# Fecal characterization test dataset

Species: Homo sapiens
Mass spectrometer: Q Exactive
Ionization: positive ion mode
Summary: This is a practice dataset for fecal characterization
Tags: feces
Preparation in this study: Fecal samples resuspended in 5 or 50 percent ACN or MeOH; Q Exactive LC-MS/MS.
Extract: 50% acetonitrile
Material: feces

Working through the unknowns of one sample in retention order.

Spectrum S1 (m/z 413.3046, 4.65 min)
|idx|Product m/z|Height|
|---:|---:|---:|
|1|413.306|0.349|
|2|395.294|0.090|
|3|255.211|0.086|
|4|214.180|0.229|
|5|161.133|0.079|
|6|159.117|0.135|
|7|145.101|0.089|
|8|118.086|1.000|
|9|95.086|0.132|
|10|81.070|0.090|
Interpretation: The ion is C27H41O3+. Some main peaks are unassigned, so the spectrum may be mixed.

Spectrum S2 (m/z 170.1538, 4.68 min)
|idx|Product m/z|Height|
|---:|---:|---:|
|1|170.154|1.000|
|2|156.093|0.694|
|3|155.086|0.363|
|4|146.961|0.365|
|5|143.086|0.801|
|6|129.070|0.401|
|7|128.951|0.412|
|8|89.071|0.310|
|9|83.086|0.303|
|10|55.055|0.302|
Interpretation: Ion formula probably C10H20NO+.

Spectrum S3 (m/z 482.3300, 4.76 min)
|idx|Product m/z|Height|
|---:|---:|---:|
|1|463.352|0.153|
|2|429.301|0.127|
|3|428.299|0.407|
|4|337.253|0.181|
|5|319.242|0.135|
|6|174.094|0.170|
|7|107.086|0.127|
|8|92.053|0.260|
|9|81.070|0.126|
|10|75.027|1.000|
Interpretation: [M+H]+ of C27H47NO4S; best candidate, uncertain: CSCCNC(=O)CCC(C)C1CCC2C3C(O)C(O)C4CC(O)CCC4(C)C3CCC12C.
Structure candidates for C27H47NO4S [M+H]+, most likely first: CSCCNC(=O)CCC(C)C1CCC2C3C(O)C(O)C4CC(O)CCC4(C)C3CCC12C: 0.54; CSCCNC(=O)CCC(C)C1CCC2C3C(O)CC4CC(O)CCC4(C)C3CC(O)C12C: 0.17; none of these: 0.29
Peak formulas, by exact mass: 75.027 = C3H7S+; 81.070 = C6H9+; 92.053 = C3H10NS+; 107.086 = C8H11+; 174.094 = C8H16NOS+; 319.242 = C24H31+ (C3H17NO4S lost); 337.253 = C24H33O+ (C3H15NO3S lost); 428.299 = C27H42NOS+ (3 H2O lost)

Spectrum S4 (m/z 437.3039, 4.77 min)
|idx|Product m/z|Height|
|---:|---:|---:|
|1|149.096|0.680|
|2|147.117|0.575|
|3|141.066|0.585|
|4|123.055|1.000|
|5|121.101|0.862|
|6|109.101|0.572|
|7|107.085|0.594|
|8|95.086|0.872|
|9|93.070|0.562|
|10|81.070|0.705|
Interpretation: Small ions: 149.096 C10H13O+, 147.117 C11H15+, 141.066 C6H9N2O2+, 123.055 C6H7N2O+, 121.101 C9H13+, 109.101 C8H13+, 107.085 C8H11+, 95.086 C7H11+, 93.070 C7H9+, 81.070 C6H9+. Tentative formulas, best first: C21H45N2O5S+ (score 0.15, explains 100%).

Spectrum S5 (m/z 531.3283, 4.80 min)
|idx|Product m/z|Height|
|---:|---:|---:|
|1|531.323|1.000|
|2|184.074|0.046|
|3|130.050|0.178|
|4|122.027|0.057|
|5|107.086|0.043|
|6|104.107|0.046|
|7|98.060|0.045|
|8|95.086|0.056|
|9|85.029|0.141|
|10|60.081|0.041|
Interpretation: Small ions: 130.050 C5H8NO3+, 107.086 C8H11+, 104.107 C5H14NO+, 98.060 C5H8NO+, 95.086 C7H11+, 85.029 C4H5O2+, 60.081 C3H10N+. Commonly read as 104.107 (choline), 85.029 (the acylcarnitine marker), though other structures fit.

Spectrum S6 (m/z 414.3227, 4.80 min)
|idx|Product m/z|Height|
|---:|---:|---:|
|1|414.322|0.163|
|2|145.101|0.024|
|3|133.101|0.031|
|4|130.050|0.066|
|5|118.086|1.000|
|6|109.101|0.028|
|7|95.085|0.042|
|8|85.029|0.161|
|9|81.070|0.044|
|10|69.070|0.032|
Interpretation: Ion formula probably C23H44NO5+.
Peak formulas, by exact mass: 81.070 = C6H9+; 85.029 = C4H5O2+; 95.085 = C7H11+; 118.086 = C5H12NO2+; 130.050 = C5H8NO3+; 414.322 = C23H44NO5+ precursor

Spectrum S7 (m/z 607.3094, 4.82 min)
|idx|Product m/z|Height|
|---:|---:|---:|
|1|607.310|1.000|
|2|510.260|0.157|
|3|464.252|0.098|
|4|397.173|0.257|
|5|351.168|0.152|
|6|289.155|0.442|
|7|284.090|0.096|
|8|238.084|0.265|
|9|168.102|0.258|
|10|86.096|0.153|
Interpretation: Small ions: 168.102 C9H14NO2+, 86.096 C5H12N+. Commonly read as 86.096 (leucine or isoleucine immonium), though other structures fit.

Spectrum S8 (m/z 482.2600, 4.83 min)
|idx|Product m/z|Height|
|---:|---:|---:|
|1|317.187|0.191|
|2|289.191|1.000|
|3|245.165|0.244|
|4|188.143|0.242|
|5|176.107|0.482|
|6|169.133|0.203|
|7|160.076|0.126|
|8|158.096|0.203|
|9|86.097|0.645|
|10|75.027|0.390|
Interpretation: Small ions: 169.133 C9H17N2O+, 158.096 C11H12N+, 86.097 C5H12N+. Commonly read as 86.097 (leucine or isoleucine immonium), though other structures fit. Tentative formulas, best first: C22H36N5O7+ (score 0.12, explains 89%).

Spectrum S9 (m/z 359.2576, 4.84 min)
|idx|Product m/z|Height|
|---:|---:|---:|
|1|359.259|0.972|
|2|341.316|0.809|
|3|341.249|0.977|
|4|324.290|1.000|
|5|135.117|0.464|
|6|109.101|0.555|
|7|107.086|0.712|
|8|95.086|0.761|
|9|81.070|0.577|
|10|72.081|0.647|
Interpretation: The ion is C23H35O3+.
Peak formulas, by exact mass: 81.070 = C6H9+; 95.086 = C7H11+; 107.086 = C8H11+; 109.101 = C8H13+; 135.117 = C10H15+; 341.249 = C23H33O2+ (H2O lost); 359.259 = C23H35O3+ precursor

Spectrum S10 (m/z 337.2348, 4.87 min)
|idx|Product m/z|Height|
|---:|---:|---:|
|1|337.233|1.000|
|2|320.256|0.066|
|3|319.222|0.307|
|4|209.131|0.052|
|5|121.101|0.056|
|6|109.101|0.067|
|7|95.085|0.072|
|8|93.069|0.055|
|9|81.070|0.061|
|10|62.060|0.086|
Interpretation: Ion formula probably C18H34NaO4+. The call may need more than this one scan.

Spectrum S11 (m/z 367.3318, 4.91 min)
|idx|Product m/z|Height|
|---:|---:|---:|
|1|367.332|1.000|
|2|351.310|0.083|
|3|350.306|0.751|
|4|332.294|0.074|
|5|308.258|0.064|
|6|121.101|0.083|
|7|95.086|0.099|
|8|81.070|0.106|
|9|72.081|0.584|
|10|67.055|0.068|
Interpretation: A weak lead: FA 18:2;O amide of putrescine, C22H42N2O2, [M+H]+.
Peak formulas, by exact mass: 67.055 = C5H7+; 72.081 = C4H10N+; 81.070 = C6H9+; 95.086 = C7H11+; 121.101 = C9H13+; 308.258 = C19H34NO2+ (C3H9N lost); 332.294 = C22H38NO+ (H2O + NH3 lost); 350.306 = C22H40NO2+ (NH3 lost); 367.332 = C22H43N2O2+ precursor

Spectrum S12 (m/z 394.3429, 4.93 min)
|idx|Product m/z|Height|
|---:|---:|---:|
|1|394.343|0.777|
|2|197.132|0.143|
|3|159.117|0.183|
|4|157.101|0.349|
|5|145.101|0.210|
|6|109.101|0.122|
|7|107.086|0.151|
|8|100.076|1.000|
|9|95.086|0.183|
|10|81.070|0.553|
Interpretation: Ion C23H44N3O2+, likely [M+H]+ of C23H43N3O2; structure open.
Structure candidates for C23H43N3O2 [M+H]+, most likely first: CCCCCC=CCC=CCCCC(=O)NCCCCNCCCNC(C)=O (in silico): 0.14; none of these: 0.86
Peak formulas, by exact mass: 81.070 = C6H9+; 95.086 = C7H11+; 100.076 = C5H10NO+; 107.086 = C8H11+; 109.101 = C8H13+; 145.101 = C11H13+; 157.101 = C12H13+; 159.117 = C12H15+; 197.132 = C15H17+ (C8H27N3O2 lost); 394.343 = C23H44N3O2+ precursor

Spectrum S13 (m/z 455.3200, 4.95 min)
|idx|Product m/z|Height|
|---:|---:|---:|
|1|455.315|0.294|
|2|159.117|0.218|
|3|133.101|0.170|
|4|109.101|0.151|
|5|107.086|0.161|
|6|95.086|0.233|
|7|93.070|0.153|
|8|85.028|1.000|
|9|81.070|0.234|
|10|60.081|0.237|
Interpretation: Small ions: 159.117 C12H15+, 133.101 C10H13+, 109.101 C8H13+, 107.086 C8H11+, 95.086 C7H11+, 93.070 C7H9+, 85.028 C4H5O2+, 81.070 C6H9+, 60.081 C3H10N+. Commonly read as 85.028 (the acylcarnitine marker), though other structures fit.

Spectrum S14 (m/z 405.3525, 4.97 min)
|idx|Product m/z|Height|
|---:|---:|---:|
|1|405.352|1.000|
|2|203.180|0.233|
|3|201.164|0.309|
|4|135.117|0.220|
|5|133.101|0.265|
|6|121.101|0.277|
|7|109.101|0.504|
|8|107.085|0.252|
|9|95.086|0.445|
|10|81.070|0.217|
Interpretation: Ion formula probably C30H45+. This scan alone may not settle the call.
Peak formulas, by exact mass: 81.070 = C6H9+; 95.086 = C7H11+; 107.085 = C8H11+; 109.101 = C8H13+; 121.101 = C9H13+; 133.101 = C10H13+; 135.117 = C10H15+; 201.164 = C15H21+; 203.180 = C15H23+; 405.352 = C30H45+ precursor

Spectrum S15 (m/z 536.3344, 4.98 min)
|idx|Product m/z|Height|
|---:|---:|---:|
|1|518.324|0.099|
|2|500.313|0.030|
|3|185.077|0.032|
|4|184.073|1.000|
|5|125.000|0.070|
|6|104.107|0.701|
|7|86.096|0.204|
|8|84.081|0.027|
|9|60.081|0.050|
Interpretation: A weak lead: LPC 18:2;O, C26H50NO8P, [M+H]+.
Peak formulas, by exact mass: 60.081 = C3H10N+; 86.096 = C5H12N+; 104.107 = C5H14NO+; 125.000 = C2H6O4P+; 184.073 = C5H15NO4P+; 518.324 = C26H49NO7P+ (H2O lost)
